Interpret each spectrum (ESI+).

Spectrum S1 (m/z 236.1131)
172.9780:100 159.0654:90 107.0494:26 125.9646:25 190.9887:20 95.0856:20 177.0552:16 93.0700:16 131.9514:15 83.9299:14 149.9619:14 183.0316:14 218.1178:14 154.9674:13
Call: Tentative composition C9H18NO6+. Much of the strong signal is not assigned to this ion. Elutes at 206 s.

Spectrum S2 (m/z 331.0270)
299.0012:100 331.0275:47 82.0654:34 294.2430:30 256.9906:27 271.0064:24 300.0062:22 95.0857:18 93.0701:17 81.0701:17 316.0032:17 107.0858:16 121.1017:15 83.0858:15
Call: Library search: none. Ranked ion formulas (unconfirmed): C11H12ClN4O4S+ (76% of fragment height). Precursor loses CH4O to 299.0012, C2H4O2 to 271.0064. By mass alone: 121.1017 C9H13+, 107.0858 C8H11+, 95.0857 C7H11+, 93.0701 C7H9+, 83.0858 C6H11+, 82.0654 C5H8N+, 81.0701 C6H9+. Elutes at 207 s.

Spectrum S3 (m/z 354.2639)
298.1078:100 294.2431:94[C18H32NO2+] 354.2642:43[C20H36NO4+ (precursor)] 276.2327:25[C18H30NO+] 81.0701:21[C6H9+] 299.1113:21 295.2466:18 277.2166:18[C18H29O2+] 107.0858:17[C8H11+] 109.1016:16[C8H13+] 178.0504:16 93.0700:15[C7H9+] 95.0857:14[C7H11+] 259.2059:11[C18H27O+]
Call: Ion formula C20H36NO4+; adduct and structure open. Elutes at 213 s.

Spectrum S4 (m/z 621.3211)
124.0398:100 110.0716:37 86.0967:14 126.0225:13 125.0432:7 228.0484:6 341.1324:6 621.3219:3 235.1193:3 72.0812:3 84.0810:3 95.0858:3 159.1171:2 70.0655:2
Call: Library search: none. No confident formula. By mass alone: 124.0398 C6H6NO2+, 110.0716 C5H8N3+, 86.0967 C5H12N+. Commonly read as 110.0716 (histidine immonium), though other structures fit. Elutes at 229 s.

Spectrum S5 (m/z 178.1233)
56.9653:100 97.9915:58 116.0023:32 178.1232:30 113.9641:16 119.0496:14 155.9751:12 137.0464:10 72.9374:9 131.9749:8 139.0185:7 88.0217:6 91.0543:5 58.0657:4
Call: Tentative composition C11H16NO+. Possibly formed in the source. Much of the strong signal is not assigned to this ion. Elutes at 248 s.

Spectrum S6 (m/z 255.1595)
195.1390:100[C12H19O2+] 109.1017:22[C8H13+] 139.0761:14[C8H11O2+] 196.1424:14 57.0705:13[C4H9+] 149.1329:12[C11H17+] 151.1486:12[C11H19+] 95.0858:12[C7H11+] 255.1593:10[C14H23O4+ (precursor)] 69.0703:8[C5H9+] 107.0858:7[C8H11+] 83.0858:7[C6H11+] 137.0969:7[C9H13O+] 125.0965:7[C8H13O+]
Call: C14H23O4+; most likely C14H22O4 as [M+H]+. No structure assigned. Elutes at 251 s.

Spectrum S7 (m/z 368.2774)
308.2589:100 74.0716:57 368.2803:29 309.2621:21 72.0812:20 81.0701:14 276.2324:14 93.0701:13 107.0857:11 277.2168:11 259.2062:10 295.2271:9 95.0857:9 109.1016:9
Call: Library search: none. No confident formula. By mass alone: 109.1016 C8H13+, 107.0857 C8H11+, 95.0857 C7H11+, 93.0701 C7H9+, 81.0701 C6H9+, 74.0716 C2H8N3+, 72.0812 C4H10N+. Elutes at 253 s.

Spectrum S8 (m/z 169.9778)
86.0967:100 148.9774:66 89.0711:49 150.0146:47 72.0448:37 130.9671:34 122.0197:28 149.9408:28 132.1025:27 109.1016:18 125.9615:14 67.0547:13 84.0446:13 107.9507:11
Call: Likely inorganic or metal-containing ion. A better scan would help confirm this. Elutes at 253 s.

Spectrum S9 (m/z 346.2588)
275.2010:100[C18H27O2+] 95.0857:83[C7H11+] 293.2113:81[C18H29O3+] 85.0286:75[C4H5O2+] 81.0702:75[C6H9+] 109.1016:69[C8H13+] 173.1178:62[C9H17O3+] 67.0546:61[C5H7+] 121.1017:54[C9H13+] 93.0701:48[C7H9+] 133.1017:43[C10H13+] 155.1071:37[C9H15O2+] 119.0860:37[C9H11+] 83.0858:33[C6H11+]
Call: Tentatively the lipid FA 18:2;O3 (C18H32O5, [M+NH4]+). Elutes at 270 s.

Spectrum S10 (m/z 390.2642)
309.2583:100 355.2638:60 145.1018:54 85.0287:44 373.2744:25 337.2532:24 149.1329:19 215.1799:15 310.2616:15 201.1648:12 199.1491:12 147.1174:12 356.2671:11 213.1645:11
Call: Ion formula C23H36NO4+; adduct and structure open. A better scan would help confirm this. Elutes at 280 s.

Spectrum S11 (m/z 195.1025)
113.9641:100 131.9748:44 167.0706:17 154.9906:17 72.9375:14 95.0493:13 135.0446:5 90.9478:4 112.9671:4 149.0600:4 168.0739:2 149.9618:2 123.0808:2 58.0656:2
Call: C11H15O3+; most likely C11H14O3 as [M+H]+. No structure assigned. Much of the strong signal is not assigned to this ion. Elutes at 292 s.

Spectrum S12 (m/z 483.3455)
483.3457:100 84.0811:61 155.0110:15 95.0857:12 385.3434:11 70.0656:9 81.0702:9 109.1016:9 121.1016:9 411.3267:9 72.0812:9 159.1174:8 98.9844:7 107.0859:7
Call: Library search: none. No confident formula. By mass alone: 159.1174 C12H15+, 121.1016 C9H13+, 109.1016 C8H13+, 107.0859 C8H11+, 95.0857 C7H11+, 84.0811 C5H10N+, 81.0702 C6H9+, 72.0812 C4H10N+, 70.0656 C4H8N+. Commonly read as 84.0811 (lysine or pipecolate immonium), 70.0656 (proline immonium), though other structures fit. Elutes at 307 s.

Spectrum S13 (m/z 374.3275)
95.0858:100[C7H11+] 81.0702:81[C6H9+] 95.0606:60 109.1017:59[C8H13+] 330.2433:57 332.2592:56 123.0445:52[C7H7O2+] 163.0757:50 278.2484:48[C18H32NO+] 112.0873:47 312.2905:43[C19H38NO2+] 69.0703:42[C5H9+] 348.2536:41 132.0662:41
Call: Tentative composition C21H44NO4+. Elutes at 309 s.

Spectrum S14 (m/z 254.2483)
254.2484:100[C16H32NO+ (precursor)] 89.0600:68 83.0858:62[C6H11+] 69.0703:60[C5H9+] 57.0705:53[C4H9+] 81.0702:49[C6H9+] 97.1015:45[C7H13+] 133.0867:44 95.0857:42[C7H11+] 239.1496:40 109.1017:35[C8H13+] 219.2112:35[C16H27+] 135.1173:34[C10H15+] 121.1017:33[C9H13+]
Call: Ion formula C16H32NO+; adduct and structure open. Elutes at 329 s.

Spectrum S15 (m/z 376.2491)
121.0653:100[C8H9O+] 138.0921:33[C8H12NO+] 335.1675:18 376.2492:12[C22H34NO4+ (precursor)] 95.0857:10[C7H11+] 81.0702:9[C6H9+] 122.0686:8 57.0705:6[C4H9+] 67.0547:6[C5H7+] 69.0704:6[C5H9+] 337.1678:6 93.0701:5[C7H9+] 71.0860:5[C5H11+] 86.0966:5[C5H12N+]
Call: Tentative composition C22H34NO4+. Elutes at 339 s.

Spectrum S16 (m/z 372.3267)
105.0703:100[C8H9+] 332.2955:99[C22H38NO+] 122.0969:78[C8H12N+] 88.1123:36[C5H14N+] 86.0967:34[C5H12N+] 95.0858:33[C7H11+] 81.0702:26[C6H9+] 71.0859:26[C5H11+] 333.2993:20 57.0704:18[C4H9+] 109.1016:18[C8H13+] 69.0703:17[C5H9+] 132.1025:16 67.0547:16[C5H7+]
Call: C25H42NO+; most likely C25H41NO as [M+H]+. No structure assigned. Elutes at 343 s.

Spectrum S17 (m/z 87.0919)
70.0656:100[C4H8N+] 87.0919:57[C4H11N2+ (precursor)] 71.0734:7 59.0609:6[C2H7N2+] 58.0657:6[C3H8N+] 60.0449:4 69.0704:4 71.0495:3 69.0340:1 71.0689:1 56.0501:1
Call: Tentatively Piperazine, C1CNCCN1 (C4H10N2, [M+H]+). Elutes at 347 s.
Possible structures for C4H10N2 [M+H]+ (probability): 0.70 Piperazine, C1CNCCN1; 0.04 pyrrolidin-3-amine, NC1CCNC1; 0.26 something else

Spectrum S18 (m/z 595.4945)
95.0857:100[C7H11+] 81.0702:96[C6H9+] 97.1014:64[C7H13+] 109.1016:59[C8H13+] 83.0858:56[C6H11+] 263.2374:56[C18H31O+] 69.0703:55[C5H9+] 281.2480:49[C18H33O2+] 121.1016:45[C9H13+] 245.2268:45[C18H29+] 67.0547:43[C5H7+] 310.3114:37 147.1174:32[C11H15+] 111.1172:32[C8H15+]
Call: Probably FA 36:3;O4, C36H66O6, as [M+H]+. Elutes at 351 s.

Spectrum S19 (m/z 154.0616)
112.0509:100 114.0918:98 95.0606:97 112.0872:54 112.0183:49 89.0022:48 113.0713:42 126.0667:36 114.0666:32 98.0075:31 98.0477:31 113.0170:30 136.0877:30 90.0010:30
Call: C6H8N3O2+; most likely C6H7N3O2 as [M+H]+. No structure assigned. Elutes at 358 s.

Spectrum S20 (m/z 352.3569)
103.0756:100 312.3268:56[C20H42NO+] 352.3577:47[C23H46NO+ (precursor)] 88.1123:33[C5H14N+] 59.0497:19[C3H7O+] 69.0703:16[C5H9+] 71.0860:15[C5H11+] 87.0443:14 310.3114:14[C20H40NO+] 311.3137:11 109.1014:10[C8H13+] 81.0702:9[C6H9+] 57.0704:9[C4H9+] 95.0857:9[C7H11+]
Call: Ion formula C23H46NO+; adduct and structure open. Elutes at 360 s.

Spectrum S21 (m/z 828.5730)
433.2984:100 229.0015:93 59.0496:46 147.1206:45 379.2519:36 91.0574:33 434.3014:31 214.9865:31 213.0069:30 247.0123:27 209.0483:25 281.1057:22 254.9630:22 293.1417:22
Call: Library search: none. No confident formula. By mass alone: 59.0496 C3H7O+. Elutes at 379 s.

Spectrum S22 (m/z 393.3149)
393.3157:100[C28H41O+ (precursor)] 268.1825:60[C19H24O+•] 69.0703:43[C5H9+] 89.0598:20 269.1864:16 83.0857:15[C6H11+] 169.0264:15 57.0704:14[C4H9+] 71.0859:14[C5H11+] 113.0003:11 109.1015:10[C8H13+] 85.1013:6[C6H13+] 322.2533:6 133.0866:6
Call: Tentatively Ergosta-4,6,8(14),22-tetraen-3-one, CC(C)C(C)C=CC(C)C1CCC2=C3C=CC4=CC(=O)CCC4(C)C3CCC21C (C28H40O, [M+H]+). A better scan would help confirm this. Elutes at 393 s.
Possible structures for C28H40O [M+H]+ (probability): 0.60 Ergosta-4,6,8(14),22-tetraen-3-one, CC(C)C(C)C=CC(C)C1CCC2=C3C=CC4=CC(=O)CCC4(C)C3CCC21C; 0.40 something else

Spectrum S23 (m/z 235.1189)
124.0875:100[C6H10N3+] 212.8980:60 235.1195:59[C11H15N4O2+ (precursor)] 189.8817:55 176.0825:46[C9H10N3O+] 152.0822:44[C7H10N3O+] 178.0979:43[C9H12N3O+] 194.0931:40[C9H12N3O2+] 107.0607:39[C6H7N2+] 148.0874:39[C8H10N3+] 193.1092:36[C9H13N4O+] 177.1031:34[C10H13N2O+] 176.1187:32[C10H14N3+] 218.0928:29[C11H12N3O2+]
Call: Tentative composition C11H15N4O2+. Elutes at 414 s.

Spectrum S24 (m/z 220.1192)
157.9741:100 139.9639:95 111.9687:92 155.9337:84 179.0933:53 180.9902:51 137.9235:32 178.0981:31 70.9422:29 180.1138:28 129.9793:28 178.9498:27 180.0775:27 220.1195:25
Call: Tentative composition C10H14N5O+. The call may need more than this one scan. Much of the strong signal is not assigned to this ion. Elutes at 424 s.

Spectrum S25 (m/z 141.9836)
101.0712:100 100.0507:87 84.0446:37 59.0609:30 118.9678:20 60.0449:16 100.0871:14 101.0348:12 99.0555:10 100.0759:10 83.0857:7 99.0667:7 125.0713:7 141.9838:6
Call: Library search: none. No confident formula. Elutes at 429 s.

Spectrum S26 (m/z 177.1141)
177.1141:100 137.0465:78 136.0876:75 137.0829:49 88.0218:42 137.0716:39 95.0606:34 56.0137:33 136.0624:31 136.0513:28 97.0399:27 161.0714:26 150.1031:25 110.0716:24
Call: Ion formula C9H13N4+; adduct and structure open. Another ion of the same compound would help confirm this. Elutes at 432 s.

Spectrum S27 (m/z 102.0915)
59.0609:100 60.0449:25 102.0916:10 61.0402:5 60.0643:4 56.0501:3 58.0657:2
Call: Ion formula C5H12NO+; adduct and structure open. Much of the strong signal is not assigned to this ion. Elutes at 434 s.

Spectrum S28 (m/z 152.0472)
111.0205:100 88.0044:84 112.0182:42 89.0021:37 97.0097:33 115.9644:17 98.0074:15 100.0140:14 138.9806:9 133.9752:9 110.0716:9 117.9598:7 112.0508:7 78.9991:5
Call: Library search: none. No confident formula. By mass alone: 112.0508 C4H6N3O+. Elutes at 437 s.

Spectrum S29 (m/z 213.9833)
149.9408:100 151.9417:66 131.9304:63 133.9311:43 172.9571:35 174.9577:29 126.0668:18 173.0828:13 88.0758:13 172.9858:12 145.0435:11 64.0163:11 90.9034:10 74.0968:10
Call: Likely inorganic or metal-containing ion. Elutes at 449 s.

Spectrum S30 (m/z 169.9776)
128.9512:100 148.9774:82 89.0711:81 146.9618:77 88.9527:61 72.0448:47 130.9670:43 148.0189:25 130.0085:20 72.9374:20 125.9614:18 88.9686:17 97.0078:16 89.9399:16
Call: Likely inorganic or metal-containing ion. Elutes at 537 s.

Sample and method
Organism: Mus musculus
MS platform: Q-Exactive
Preparation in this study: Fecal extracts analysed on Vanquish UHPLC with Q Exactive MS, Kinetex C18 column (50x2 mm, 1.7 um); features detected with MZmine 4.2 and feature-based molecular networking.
Genotype: Apoe knockout
Material: feces
Project: ApoEKO IHC mousegut
Accession: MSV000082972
